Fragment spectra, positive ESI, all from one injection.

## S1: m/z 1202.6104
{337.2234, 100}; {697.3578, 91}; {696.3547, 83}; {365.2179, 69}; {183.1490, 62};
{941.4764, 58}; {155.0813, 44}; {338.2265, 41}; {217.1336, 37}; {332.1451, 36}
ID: Fragments with one fitting formula: 155.0813 C7H11N2O2+. tR 5.2 min.

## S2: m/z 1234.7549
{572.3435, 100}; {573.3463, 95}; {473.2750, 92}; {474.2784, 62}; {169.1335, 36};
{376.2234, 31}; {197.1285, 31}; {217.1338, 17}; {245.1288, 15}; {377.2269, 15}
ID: Fragments with one fitting formula: 169.1335 C9H17N2O+. tR 5.2 min.

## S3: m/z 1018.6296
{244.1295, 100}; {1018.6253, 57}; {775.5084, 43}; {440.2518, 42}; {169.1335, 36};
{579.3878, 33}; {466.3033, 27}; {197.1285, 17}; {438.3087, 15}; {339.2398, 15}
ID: Fragments with one fitting formula: 169.1335 C9H17N2O+. tR 5.2 min.

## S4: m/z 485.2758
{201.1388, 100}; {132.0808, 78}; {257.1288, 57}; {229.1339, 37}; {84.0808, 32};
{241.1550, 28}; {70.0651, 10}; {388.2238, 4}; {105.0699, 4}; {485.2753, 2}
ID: Ion C26H37N4O5+, likely [M+H]+ of C26H36N4O5; structure open. Likely class: Carboxylic acids and derivatives. (p = 0.86). tR 5.2 min.
Fragment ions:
- m/z 485.2753 C26H37N4O5+ precursor
- m/z 257.1288 C15H17N2O2+
- m/z 241.1550 C12H21N2O3+
- m/z 229.1339 C14H17N2O+
- m/z 201.1388 C13H17N2+
- m/z 132.0808 C9H10N+
- m/z 84.0808 C5H10N+
- m/z 70.0651 C4H8N+

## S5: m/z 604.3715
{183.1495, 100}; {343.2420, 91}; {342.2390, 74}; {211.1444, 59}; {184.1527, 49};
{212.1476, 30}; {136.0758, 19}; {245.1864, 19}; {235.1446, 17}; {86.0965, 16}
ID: Ion C31H50N5O7+, likely [M+H]+ of C31H49N5O7; structure open. (p = 0.84). tR 5.2 min.
Fragment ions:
- m/z 342.2390 C17H32N3O4+
- m/z 245.1864 C12H25N2O3+
- m/z 235.1446 C13H19N2O2+
- m/z 211.1444 C11H19N2O2+
- m/z 183.1495 C10H19N2O+
- m/z 136.0758 C8H10NO+
- m/z 86.0965 C5H12N+

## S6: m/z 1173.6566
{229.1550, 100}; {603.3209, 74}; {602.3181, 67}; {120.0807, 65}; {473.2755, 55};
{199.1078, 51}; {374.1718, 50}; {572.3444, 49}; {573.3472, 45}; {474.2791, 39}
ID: Fragments with one fitting formula: 120.0807 C8H10N+. tR 5.2 min.

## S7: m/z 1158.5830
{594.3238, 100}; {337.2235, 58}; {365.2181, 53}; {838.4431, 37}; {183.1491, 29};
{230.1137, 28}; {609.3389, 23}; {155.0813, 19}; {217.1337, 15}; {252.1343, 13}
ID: Fragments with one fitting formula: 155.0813 C7H11N2O2+. tR 5.2 min.

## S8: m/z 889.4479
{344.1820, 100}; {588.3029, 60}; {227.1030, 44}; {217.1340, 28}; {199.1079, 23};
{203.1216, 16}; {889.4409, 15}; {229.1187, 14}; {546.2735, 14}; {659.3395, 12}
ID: Ion formula probably C45H61N8O11+. (p = 0.53). tR 5.2 min.
Fragment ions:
- m/z 889.4409 C45H61N8O11+ precursor
- m/z 659.3395 C32H47N6O9+
- m/z 588.3029 C29H42N5O8+
- m/z 217.1340 C13H17N2O+
- m/z 199.1079 C9H15N2O3+

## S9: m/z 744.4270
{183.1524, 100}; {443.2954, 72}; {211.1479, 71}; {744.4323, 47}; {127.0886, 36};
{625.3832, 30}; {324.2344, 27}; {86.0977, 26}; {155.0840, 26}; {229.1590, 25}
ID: Not annotated. tR 5.2 min.

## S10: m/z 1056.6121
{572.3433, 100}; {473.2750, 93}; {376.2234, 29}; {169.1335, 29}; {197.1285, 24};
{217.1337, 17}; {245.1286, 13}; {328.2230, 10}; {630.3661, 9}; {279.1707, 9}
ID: Fragments with one fitting formula: 169.1335 C9H17N2O+. tR 5.2 min.

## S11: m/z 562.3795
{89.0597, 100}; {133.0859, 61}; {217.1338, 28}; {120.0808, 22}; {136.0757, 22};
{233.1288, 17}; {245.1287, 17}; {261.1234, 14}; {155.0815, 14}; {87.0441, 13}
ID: Composition C25H56NO12+; not identified further. Likely class: Organooxygen compounds. This scan alone may not settle the call. (p = 0.96). tR 5.2 min.
Fragment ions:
- m/z 133.0859 C6H13O3+
- m/z 89.0597 C4H9O2+
- m/z 87.0441 C4H7O2+

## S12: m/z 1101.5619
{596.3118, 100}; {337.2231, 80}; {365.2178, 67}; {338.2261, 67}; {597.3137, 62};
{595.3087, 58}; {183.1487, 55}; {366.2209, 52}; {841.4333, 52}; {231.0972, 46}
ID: Ion formula probably C55H77N10O14+. (p = 0.59). tR 5.2 min.
Fragment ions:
- m/z 338.2261 C10H28N9O4+
- m/z 231.0972 C9H15N2O5+
- m/z 183.1487 C10H19N2O+

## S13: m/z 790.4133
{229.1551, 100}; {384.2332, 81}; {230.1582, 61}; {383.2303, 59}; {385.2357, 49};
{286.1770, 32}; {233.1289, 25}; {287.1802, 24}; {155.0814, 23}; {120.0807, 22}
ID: [M+H]+ of C41H55N7O9; a weak lead is CCC(C)C(NC(=O)C1CCCN1C(=O)CNC(=O)C1CCCN1C(=O)C(Cc1ccccc1)NC(=O)C1CCCN1C(=O)C(N)Cc1ccc(O)cc1)C(=O)O or something close to it. (p = 0.52). tR 5.2 min.
Chance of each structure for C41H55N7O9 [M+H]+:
- CCC(C)C(NC(=O)C1CCCN1C(=O)CNC(=O)C1CCCN1C(=O)C(Cc1ccccc1)NC(=O)C1CCCN1C(=O)C(N)Cc1ccc(O)cc1)C(=O)O, p=0.36
- not listed, p=0.64
Fragment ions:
- m/z 287.1802 C22H23+
- m/z 233.1289 C13H17N2O2+
- m/z 229.1551 C11H21N2O3+
- m/z 155.0814 C7H11N2O2+
- m/z 120.0807 C8H10N+

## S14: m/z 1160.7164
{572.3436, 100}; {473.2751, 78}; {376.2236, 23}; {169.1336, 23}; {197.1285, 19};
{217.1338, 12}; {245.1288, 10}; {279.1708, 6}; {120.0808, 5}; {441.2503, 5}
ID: Fragments with one fitting formula: 169.1336 C9H17N2O+, 120.0808 C8H10N+. tR 5.2 min.

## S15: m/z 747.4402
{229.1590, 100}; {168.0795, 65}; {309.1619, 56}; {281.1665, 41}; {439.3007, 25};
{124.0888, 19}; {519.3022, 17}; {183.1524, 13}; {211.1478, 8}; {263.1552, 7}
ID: Ion formula probably C36H59N8O9+. This ion alone may not settle the call. (p = 0.86). tR 5.2 min.
Fragment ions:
- m/z 439.3007 C20H43N2O8+
- m/z 309.1619 C8H21N8O5+
- m/z 263.1552 C18H19N2+
- m/z 229.1590 C16H21O+
- m/z 211.1478 C16H19+

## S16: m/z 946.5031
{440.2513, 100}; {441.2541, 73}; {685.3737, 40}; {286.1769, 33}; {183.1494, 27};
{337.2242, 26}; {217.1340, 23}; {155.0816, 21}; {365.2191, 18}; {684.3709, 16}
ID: Ion C48H68N9O11+, likely [M+H]+ of C48H67N9O11; structure open. (p = 0.76). tR 5.2 min.
Fragment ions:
- m/z 337.2242 C17H29N4O3+
- m/z 217.1340 C13H17N2O+
- m/z 183.1494 C10H19N2O+
- m/z 155.0816 C7H11N2O2+

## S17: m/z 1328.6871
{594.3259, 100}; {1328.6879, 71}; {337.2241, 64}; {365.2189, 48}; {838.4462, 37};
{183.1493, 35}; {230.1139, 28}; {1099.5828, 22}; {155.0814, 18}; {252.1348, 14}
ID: Fragments with one fitting formula: 155.0814 C7H11N2O2+. tR 5.2 min.

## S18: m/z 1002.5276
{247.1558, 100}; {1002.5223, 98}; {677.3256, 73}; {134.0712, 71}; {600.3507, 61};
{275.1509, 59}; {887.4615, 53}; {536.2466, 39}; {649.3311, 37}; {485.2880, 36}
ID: Fragments with one fitting formula: 134.0712 C7H8N3+. tR 5.3 min.

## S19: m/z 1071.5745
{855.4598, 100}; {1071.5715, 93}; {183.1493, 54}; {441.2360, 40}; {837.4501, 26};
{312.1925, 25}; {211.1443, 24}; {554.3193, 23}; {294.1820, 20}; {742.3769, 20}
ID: No confident match or formula. tR 5.3 min.

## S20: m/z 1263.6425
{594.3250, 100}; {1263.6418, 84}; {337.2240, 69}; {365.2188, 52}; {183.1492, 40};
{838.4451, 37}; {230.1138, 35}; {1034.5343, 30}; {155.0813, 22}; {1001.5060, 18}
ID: Fragments with one fitting formula: 155.0813 C7H11N2O2+. tR 5.3 min.

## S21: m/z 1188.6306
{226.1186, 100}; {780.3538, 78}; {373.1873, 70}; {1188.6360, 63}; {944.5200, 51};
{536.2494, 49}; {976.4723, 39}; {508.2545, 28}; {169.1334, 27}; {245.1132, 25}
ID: Fragments with one fitting formula: 169.1334 C9H17N2O+. tR 5.3 min.

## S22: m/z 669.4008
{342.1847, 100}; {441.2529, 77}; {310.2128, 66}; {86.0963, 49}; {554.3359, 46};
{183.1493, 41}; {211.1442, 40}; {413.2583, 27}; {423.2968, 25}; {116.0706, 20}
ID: Ion C32H57N6O7S+, likely [M+H]+ of C32H56N6O7S; structure open. (p = 0.80). tR 5.3 min.
Chance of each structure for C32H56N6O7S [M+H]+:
- CCC(C)C(NC(=O)C(CCSC)NC(=O)C(CC(C)C)NC(=O)C(NC(=O)C1CCCN1)C(C)C)C(=O)N1CCCC1C(=O)O (in silico), p=0.08
- CSCCC(NC(=O)C(NC(=O)C(CC(C)C)NC(=O)C1CCCN1C(=O)C(N)CC(C)C)C(C)C)C(=O)N1CCCC1C(=O)O (in silico), p=0.04
- CCC(C)C(NC(=O)C1CCCN1C(=O)C(N)CC(C)C)C(=O)NC(C(=O)NC(CCSC)C(=O)N1CCCC1C(=O)O)C(C)C (in silico), p=0.04
- not listed, p=0.84
Fragment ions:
- m/z 441.2529 C21H37N4O4S+
- m/z 423.2968 C22H39N4O4+
- m/z 310.2128 C16H28N3O3+
- m/z 211.1442 C11H19N2O2+
- m/z 183.1493 C10H19N2O+
- m/z 116.0706 C5H10NO2+
- m/z 86.0963 C5H12N+

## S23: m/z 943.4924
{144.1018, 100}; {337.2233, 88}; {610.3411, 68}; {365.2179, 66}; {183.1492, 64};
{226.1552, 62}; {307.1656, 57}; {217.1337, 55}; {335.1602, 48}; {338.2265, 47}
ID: Ion formula probably C49H67N8O11+. This ion alone may not settle the call. (p = 0.76). tR 5.3 min.
Fragment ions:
- m/z 226.1552 C11H20N3O2+
- m/z 217.1337 C13H17N2O+
- m/z 183.1492 C10H19N2O+
- m/z 144.1018 C7H14NO2+

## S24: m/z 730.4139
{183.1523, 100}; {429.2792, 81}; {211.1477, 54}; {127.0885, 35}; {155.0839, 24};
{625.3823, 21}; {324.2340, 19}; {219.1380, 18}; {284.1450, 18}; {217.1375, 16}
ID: Ion C36H56N7O9+, likely [M+H]+ of C36H55N7O9; structure open. Likely class: Polypeptides. (p = 0.91). tR 5.3 min.
Fragment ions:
- m/z 625.3823 C31H53N4O9+
- m/z 324.2340 C11H30N7O4+
- m/z 284.1450 C9H22N3O7+
- m/z 219.1380 C14H19O2+
- m/z 211.1477 C16H19+

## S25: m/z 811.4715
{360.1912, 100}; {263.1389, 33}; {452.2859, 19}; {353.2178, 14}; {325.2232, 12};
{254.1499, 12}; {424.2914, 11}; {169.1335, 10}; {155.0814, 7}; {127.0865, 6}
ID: Ion formula probably C41H63N8O9+. (p = 0.76). tR 5.3 min.
Fragment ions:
- m/z 360.1912 C19H26N3O4+
- m/z 263.1389 C14H19N2O3+
- m/z 254.1499 C12H20N3O3+
- m/z 169.1335 C9H17N2O+
- m/z 155.0814 C7H11N2O2+
- m/z 127.0865 C6H11N2O+

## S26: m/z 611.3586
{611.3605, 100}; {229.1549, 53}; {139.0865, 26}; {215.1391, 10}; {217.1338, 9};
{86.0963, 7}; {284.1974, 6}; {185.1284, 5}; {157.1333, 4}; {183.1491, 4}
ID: Fragments with one fitting formula: 157.1333 C8H17N2O+, 139.0865 C7H11N2O+, 86.0963 C5H12N+. tR 5.3 min.

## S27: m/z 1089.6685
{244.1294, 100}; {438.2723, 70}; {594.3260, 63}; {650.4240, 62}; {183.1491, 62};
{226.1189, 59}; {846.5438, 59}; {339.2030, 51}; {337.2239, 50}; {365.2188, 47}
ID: No annotation. tR 5.3 min.

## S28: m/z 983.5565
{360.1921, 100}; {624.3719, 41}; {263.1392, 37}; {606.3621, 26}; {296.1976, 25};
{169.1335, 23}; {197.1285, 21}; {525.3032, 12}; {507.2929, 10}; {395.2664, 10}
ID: Ion C48H75N10O12+, likely [M+H]+ of C48H74N10O12; structure open. Likely class: Polypeptides. (p = 0.81). tR 5.3 min.
Fragment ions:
- m/z 296.1976 C15H26N3O3+
- m/z 263.1392 C14H19N2O3+
- m/z 197.1285 C10H17N2O2+
- m/z 169.1335 C9H17N2O+

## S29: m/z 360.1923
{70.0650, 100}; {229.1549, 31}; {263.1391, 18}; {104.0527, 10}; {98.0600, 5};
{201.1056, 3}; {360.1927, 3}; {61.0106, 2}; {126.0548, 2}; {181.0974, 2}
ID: [M+H]+ of C19H25N3O4; a weak lead is Pro-Pro-Phe, O=C(O)C(Cc1ccccc1)NC(=O)C1CCCN1C(=O)C1CCCN1 or something close to it. Likely class: Polypeptides. (p = 0.52). tR 5.3 min.
Chance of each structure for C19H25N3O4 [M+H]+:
- Pro-Pro-Phe, O=C(O)C(Cc1ccccc1)NC(=O)C1CCCN1C(=O)C1CCCN1, p=0.33
- Pro-Phe-Pro, O=C(NC(Cc1ccccc1)C(=O)N1CCCC1C(=O)O)C1CCCN1, p=0.04
- not listed, p=0.63
Fragment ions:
- m/z 360.1927 C19H26N3O4+ precursor
- m/z 263.1391 C14H19N2O3+
- m/z 229.1549 C11H21N2O3+
- m/z 98.0600 C5H8NO+
- m/z 70.0650 C4H8N+

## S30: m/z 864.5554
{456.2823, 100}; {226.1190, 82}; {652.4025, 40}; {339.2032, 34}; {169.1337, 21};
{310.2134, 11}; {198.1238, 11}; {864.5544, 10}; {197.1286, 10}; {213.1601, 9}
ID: Fragments with one fitting formula: 169.1337 C9H17N2O+. tR 5.3 min.

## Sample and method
Organism or sample type: Escherichia coli
Mass spectrometer: Orbitrap ID-X
Medium: LB
Method: Orbitrap ID-X LC-MS/MS
Extract: XAD resin
Title: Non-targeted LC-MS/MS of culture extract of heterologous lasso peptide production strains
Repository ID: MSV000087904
